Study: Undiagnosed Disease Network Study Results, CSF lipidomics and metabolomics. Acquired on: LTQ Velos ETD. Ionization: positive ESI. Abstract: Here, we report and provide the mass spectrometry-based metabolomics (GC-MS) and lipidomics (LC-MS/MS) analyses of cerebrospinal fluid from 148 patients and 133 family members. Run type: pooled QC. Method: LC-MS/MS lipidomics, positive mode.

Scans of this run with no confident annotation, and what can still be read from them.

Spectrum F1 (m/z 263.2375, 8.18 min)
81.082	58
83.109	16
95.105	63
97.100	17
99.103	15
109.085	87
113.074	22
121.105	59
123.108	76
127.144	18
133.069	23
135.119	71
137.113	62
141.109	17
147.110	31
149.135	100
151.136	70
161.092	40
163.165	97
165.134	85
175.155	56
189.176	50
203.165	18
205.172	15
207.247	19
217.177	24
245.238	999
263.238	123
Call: The ion is C18H31O+. A better scan would help confirm this. Some main peaks are unassigned, so the spectrum may be mixed.

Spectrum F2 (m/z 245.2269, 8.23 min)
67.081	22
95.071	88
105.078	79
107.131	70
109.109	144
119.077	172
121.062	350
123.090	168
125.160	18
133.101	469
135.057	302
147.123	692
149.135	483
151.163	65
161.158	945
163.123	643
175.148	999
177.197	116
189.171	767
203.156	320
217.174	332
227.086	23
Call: Best ion formula, uncertain: C18H29+. May be an in-source fragment. Some main peaks are unassigned, so the spectrum may be mixed.

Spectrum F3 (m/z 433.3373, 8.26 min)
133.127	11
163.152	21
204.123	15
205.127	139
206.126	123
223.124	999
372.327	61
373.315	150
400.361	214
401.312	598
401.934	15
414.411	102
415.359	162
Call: Neutral losses: CH4O to 401.312, C2H4O2 to 373.315. No formula scored well. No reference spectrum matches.
